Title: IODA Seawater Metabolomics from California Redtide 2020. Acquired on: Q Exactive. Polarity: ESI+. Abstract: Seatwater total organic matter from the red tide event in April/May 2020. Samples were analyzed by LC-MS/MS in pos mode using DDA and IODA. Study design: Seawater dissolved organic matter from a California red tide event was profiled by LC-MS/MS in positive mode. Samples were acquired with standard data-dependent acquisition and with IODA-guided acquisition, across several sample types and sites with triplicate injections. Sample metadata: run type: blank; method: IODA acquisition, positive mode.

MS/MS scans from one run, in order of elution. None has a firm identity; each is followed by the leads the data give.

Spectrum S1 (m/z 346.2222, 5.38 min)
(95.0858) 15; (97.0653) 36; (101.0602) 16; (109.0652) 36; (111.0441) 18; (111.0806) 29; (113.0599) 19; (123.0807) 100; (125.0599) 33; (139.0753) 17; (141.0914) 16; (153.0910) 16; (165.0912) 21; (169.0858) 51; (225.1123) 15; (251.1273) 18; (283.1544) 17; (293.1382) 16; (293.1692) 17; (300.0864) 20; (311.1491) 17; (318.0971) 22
Ion formula probably C17H32NO6+.
Assigned peaks: 95.0858 = C7H11+; 97.0653 = C6H9O+; 101.0602 = C5H9O2+; 109.0652 = C7H9O+; 111.0441 = C6H7O2+; 111.0806 = C7H11O+; 113.0599 = C6H9O2+; 125.0599 = C7H9O2+; 141.0914 = C8H13O2+; 153.0910 = C9H13O2+; 165.0912 = C10H13O2+; 169.0858 = C9H13O3+; 283.1544 = C15H23O5+ (loss of C2H9NO)

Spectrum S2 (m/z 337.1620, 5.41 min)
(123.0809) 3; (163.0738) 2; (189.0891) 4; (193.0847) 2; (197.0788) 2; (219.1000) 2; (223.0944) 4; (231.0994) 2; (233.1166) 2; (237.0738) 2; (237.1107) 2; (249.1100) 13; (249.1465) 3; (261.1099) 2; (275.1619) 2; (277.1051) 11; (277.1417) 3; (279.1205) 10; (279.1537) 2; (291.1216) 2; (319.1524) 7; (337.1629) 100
Ion C16H26NaO6+, likely [M+Na]+ of C16H26O6; structure open.
Assigned peaks: 163.0738 = C8H12NaO2+; 189.0891 = C10H14NaO2+; 193.0847 = C9H14NaO3+; 197.0788 = C8H14NaO4+; 219.1000 = C11H16NaO3+; 223.0944 = C10H16NaO4+; 231.0994 = C12H16NaO3+; 237.0738 = C10H14NaO5+; 237.1107 = C11H18NaO4+; 249.1100 = C12H18NaO4+ (loss of C4H8O2); 249.1465 = C13H22NaO3+ (loss of C3H4O3); 261.1099 = C13H18NaO4+ (loss of C3H8O2); 275.1619 = C15H24NaO3+ (loss of CH2O3); 277.1051 = C13H18NaO5+ (loss of C3H8O); 277.1417 = C14H22NaO4+ (loss of C2H4O2); 279.1205 = C13H20NaO5+ (loss of C3H6O); 291.1216 = C14H20NaO5+ (loss of C2H6O); 319.1524 = C16H24NaO5+ (loss of H2O); 337.1629 = precursor

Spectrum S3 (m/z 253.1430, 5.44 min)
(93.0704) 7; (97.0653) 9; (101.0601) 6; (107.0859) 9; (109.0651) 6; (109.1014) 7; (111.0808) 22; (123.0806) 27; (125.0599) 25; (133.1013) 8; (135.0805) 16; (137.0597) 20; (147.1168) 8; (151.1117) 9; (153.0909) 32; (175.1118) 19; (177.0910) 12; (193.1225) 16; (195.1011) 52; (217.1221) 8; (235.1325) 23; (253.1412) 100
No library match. No confident formula. Mass differences fit H2O to 235.1325, 2 H2O to 217.1221, C2H4O2 to 193.1225, C6H10O4 to 107.0859. Small ions: 147.1168 C11H15+, 133.1013 C10H13+, 125.0599 C7H9O2+, 111.0808 C7H11O+, 109.1014 C8H13+, 109.0651 C7H9O+, 107.0859 C8H11+, 101.0601 C5H9O2+, 97.0653 C6H9O+, 93.0704 C7H9+.

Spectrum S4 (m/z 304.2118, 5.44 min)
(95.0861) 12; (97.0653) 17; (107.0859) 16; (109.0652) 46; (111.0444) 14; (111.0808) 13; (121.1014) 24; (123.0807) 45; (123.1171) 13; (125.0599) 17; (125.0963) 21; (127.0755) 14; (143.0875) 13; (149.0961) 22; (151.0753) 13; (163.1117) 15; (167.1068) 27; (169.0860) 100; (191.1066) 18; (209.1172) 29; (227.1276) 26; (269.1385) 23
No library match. Formula candidates: C15H30NO5+ (score 0.54, explains 81%). If C15H30NO5+: main product ions: 227.1276 C12H19O4+, 209.1172 C12H17O3+, 191.1066 C12H15O2+, 167.1068 C10H15O2+, 163.1117 C11H15O+, 151.0753 C9H11O2+, 149.0961 C10H13O+, 127.0755 C7H11O2+, 125.0963 C8H13O+, 125.0599 C7H9O2+, 123.1171 C9H15+, 111.0808 C7H11O+, 111.0444 C6H7O2+, 109.0652 C7H9O+, 107.0859 C8H11+, 97.0653 C6H9O+, 95.0861 C7H11+.

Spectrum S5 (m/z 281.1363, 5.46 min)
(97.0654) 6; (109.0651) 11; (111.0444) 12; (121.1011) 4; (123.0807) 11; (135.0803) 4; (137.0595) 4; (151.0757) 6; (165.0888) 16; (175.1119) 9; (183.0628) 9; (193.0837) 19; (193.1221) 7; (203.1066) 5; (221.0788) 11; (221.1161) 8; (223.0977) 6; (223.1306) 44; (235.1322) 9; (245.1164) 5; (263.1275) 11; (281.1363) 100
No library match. Formula candidates: C13H22NaO5+ (score 0.22, explains 95%). Mass differences fit H2O to 263.1275, 2 H2O to 245.1164, CH2O2 to 235.1322, C2H4O2 to 221.1161. Small ions: 111.0444 C6H7O2+, 109.0651 C7H9O+, 97.0654 C6H9O+.

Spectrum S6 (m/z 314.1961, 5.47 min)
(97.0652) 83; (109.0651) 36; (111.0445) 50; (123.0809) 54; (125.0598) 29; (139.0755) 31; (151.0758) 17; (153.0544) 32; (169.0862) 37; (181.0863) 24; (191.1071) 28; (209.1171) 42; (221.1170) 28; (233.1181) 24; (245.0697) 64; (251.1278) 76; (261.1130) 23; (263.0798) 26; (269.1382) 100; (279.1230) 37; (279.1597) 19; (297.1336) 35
Ion formula probably C16H28NO5+.
Assigned peaks: 97.0652 = C6H9O+; 109.0651 = C7H9O+; 111.0445 = C6H7O2+; 125.0598 = C7H9O2+; 151.0758 = C9H11O2+; 153.0544 = C8H9O3+; 169.0862 = C9H13O3+; 181.0863 = C10H13O3+; 209.1171 = C12H17O3+; 221.1170 = C13H17O3+ (loss of C3H11NO2); 233.1181 = C14H17O3+ (loss of C2H11NO2); 251.1278 = C14H19O4+ (loss of C2H9NO); 269.1382 = C14H21O5+ (loss of C2H7N); 279.1597 = C16H23O4+ (loss of H2O + NH3)

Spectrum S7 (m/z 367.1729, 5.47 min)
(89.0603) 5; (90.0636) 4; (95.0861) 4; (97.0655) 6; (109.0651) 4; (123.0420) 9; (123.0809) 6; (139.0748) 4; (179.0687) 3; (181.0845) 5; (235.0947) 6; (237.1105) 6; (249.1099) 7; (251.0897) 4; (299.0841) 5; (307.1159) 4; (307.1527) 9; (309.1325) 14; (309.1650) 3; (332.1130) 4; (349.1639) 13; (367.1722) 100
Ion C17H28NaO7+, likely [M+Na]+ of C17H28O7; structure open.
Assigned peaks: 89.0603 = C4H9O2+; 95.0861 = C7H11+; 97.0655 = C6H9O+; 109.0651 = C7H9O+; 123.0420 = C5H8NaO2+; 179.0687 = C8H12NaO3+; 181.0845 = C8H14NaO3+; 235.0947 = C11H16NaO4+; 237.1105 = C11H18NaO4+; 249.1099 = C12H18NaO4+; 251.0897 = C11H16NaO5+; 307.1159 = C14H20NaO6+ (loss of C3H8O); 307.1527 = C15H24NaO5+ (loss of C2H4O2); 309.1325 = C14H22NaO6+ (loss of C3H6O); 349.1639 = C17H26NaO6+ (loss of H2O); 367.1722 = precursor

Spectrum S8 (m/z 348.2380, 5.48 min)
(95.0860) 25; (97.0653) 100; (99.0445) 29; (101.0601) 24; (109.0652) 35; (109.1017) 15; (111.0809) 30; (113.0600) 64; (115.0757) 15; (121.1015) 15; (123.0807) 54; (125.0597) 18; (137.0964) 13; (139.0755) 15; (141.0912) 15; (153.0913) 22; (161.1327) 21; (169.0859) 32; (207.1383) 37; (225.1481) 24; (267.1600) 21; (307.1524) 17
Ion C17H34NO6+, likely [M+NH4]+ of C17H30O6; structure open.
Assigned peaks: 95.0860 = C7H11+; 97.0653 = C6H9O+; 99.0445 = C5H7O2+; 101.0601 = C5H9O2+; 109.0652 = C7H9O+; 109.1017 = C8H13+; 111.0809 = C7H11O+; 113.0600 = C6H9O2+; 115.0757 = C6H11O2+; 125.0597 = C7H9O2+; 141.0912 = C8H13O2+; 153.0913 = C9H13O2+; 161.1327 = C12H17+; 169.0859 = C9H13O3+; 267.1600 = C15H23O4+ (loss of C2H11NO2)

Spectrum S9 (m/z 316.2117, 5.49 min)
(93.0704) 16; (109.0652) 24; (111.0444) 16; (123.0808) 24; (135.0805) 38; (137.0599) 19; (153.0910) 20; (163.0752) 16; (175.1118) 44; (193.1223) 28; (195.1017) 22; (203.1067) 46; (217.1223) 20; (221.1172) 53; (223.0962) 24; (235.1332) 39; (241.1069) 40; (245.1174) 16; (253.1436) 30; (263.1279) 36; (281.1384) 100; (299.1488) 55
Ion C16H30NO5+, likely [M+NH4]+ of C16H26O5; structure open.
Assigned peaks: 93.0704 = C7H9+; 109.0652 = C7H9O+; 111.0444 = C6H7O2+; 135.0805 = C9H11O+; 137.0599 = C8H9O2+; 153.0910 = C9H13O2+; 163.0752 = C10H11O2+; 203.1067 = C13H15O2+; 217.1223 = C14H17O2+ (loss of C2H13NO3); 221.1172 = C13H17O3+ (loss of C3H13NO2); 235.1332 = C14H19O3+ (loss of C2H11NO2); 253.1436 = C14H21O4+ (loss of C2H9NO)

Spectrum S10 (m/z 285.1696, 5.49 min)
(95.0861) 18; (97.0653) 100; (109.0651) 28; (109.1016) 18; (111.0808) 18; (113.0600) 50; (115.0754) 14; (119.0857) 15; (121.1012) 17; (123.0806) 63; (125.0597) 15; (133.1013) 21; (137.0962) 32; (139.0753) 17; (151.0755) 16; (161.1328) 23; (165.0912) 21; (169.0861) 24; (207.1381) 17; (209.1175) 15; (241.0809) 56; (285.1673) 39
Ion C15H25O5+, likely [M+H]+ of C15H24O5; structure open.
Assigned peaks: 95.0861 = C7H11+; 97.0653 = C6H9O+; 109.0651 = C7H9O+; 109.1016 = C8H13+; 111.0808 = C7H11O+; 113.0600 = C6H9O2+; 115.0754 = C6H11O2+; 119.0857 = C9H11+; 125.0597 = C7H9O2+; 133.1013 = C10H13+; 151.0755 = C9H11O2+; 161.1328 = C12H17+; 165.0912 = C10H13O2+; 169.0861 = C9H13O3+; 207.1381 = C13H19O2+ (loss of C2H6O3); 209.1175 = C12H17O3+ (loss of C3H8O2); 285.1673 = precursor

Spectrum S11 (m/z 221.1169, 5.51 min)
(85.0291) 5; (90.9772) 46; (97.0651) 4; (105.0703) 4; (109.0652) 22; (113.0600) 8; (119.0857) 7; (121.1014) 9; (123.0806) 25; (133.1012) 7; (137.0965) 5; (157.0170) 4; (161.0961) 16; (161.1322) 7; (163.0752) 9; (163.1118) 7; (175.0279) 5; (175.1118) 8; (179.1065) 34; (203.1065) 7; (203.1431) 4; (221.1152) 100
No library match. No confident formula. Mass differences fit H2O to 203.1065, C2H2O to 179.1065, CH2O2 to 175.1118, C2H4O2 to 161.0961. Small ions: 161.1322 C12H17+, 133.1012 C10H13+, 119.0857 C9H11+, 113.0600 C6H9O2+, 109.0652 C7H9O+, 105.0703 C8H9+, 97.0651 C6H9O+, 85.0291 C4H5O2+.

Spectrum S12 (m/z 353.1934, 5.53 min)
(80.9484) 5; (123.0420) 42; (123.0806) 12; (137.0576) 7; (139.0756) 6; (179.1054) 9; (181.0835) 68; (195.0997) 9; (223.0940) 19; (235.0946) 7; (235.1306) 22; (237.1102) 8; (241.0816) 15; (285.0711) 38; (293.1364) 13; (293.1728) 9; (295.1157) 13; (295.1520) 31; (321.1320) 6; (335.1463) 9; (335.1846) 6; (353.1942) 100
Ion C17H30NaO6+, likely [M+Na]+ of C17H30O6; structure open.
Assigned peaks: 123.0420 = C5H8NaO2+; 137.0576 = C6H10NaO2+; 179.1054 = C9H16NaO2+; 181.0835 = C8H14NaO3+; 195.0997 = C9H16NaO3+; 223.0940 = C10H16NaO4+; 235.0946 = C11H16NaO4+; 235.1306 = C12H20NaO3+; 237.1102 = C11H18NaO4+; 293.1364 = C14H22NaO5+ (loss of C3H8O); 293.1728 = C15H26NaO4+ (loss of C2H4O2); 295.1157 = C13H20NaO6+ (loss of C4H10); 295.1520 = C14H24NaO5+ (loss of C3H6O); 335.1846 = C17H28NaO5+ (loss of H2O); 353.1942 = precursor

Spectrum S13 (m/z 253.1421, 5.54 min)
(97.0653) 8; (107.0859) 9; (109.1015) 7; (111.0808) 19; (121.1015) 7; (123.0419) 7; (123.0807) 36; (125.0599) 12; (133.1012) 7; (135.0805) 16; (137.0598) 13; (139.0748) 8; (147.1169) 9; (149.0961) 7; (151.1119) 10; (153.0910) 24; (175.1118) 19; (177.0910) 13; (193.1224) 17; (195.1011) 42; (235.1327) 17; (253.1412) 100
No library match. No confident formula. Mass differences fit H2O to 235.1327, C2H4O2 to 193.1224. Small ions: 147.1169 C11H15+, 133.1012 C10H13+, 125.0599 C7H9O2+, 111.0808 C7H11O+, 109.1015 C8H13+, 107.0859 C8H11+, 97.0653 C6H9O+.

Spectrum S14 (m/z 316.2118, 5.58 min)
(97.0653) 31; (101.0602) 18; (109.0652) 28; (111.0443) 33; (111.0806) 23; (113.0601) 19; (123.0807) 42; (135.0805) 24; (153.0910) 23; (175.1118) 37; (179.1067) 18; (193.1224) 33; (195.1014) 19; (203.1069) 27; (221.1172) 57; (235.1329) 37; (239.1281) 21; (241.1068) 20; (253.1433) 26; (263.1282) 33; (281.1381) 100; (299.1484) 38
Ion C16H30NO5+, likely [M+NH4]+ of C16H26O5; structure open.
Assigned peaks: 97.0653 = C6H9O+; 101.0602 = C5H9O2+; 109.0652 = C7H9O+; 111.0443 = C6H7O2+; 111.0806 = C7H11O+; 113.0601 = C6H9O2+; 135.0805 = C9H11O+; 153.0910 = C9H13O2+; 203.1069 = C13H15O2+; 221.1172 = C13H17O3+ (loss of C3H13NO2); 235.1329 = C14H19O3+ (loss of C2H11NO2); 239.1281 = C13H19O4+ (loss of C3H11NO); 253.1433 = C14H21O4+ (loss of C2H9NO)

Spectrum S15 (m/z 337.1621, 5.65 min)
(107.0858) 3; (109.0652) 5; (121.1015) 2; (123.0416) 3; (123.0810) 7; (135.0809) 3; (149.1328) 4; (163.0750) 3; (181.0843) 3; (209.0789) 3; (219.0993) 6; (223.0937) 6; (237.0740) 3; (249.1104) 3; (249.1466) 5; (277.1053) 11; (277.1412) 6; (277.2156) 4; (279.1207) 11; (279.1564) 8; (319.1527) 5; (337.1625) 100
Ion C16H26NaO6+, likely [M+Na]+ of C16H26O6; structure open.
Assigned peaks: 107.0858 = C8H11+; 109.0652 = C7H9O+; 123.0416 = C5H8NaO2+; 135.0809 = C9H11O+; 149.1328 = C11H17+; 163.0750 = C10H11O2+; 181.0843 = C8H14NaO3+; 209.0789 = C9H14NaO4+; 219.0993 = C11H16NaO3+; 223.0937 = C10H16NaO4+; 237.0740 = C10H14NaO5+; 249.1104 = C12H18NaO4+ (loss of C4H8O2); 249.1466 = C13H22NaO3+ (loss of C3H4O3); 277.1053 = C13H18NaO5+ (loss of C3H8O); 277.1412 = C14H22NaO4+ (loss of C2H4O2); 279.1207 = C13H20NaO5+ (loss of C3H6O); 279.1564 = C14H24NaO4+ (loss of C2H2O2); 319.1527 = C16H24NaO5+ (loss of H2O); 337.1625 = precursor
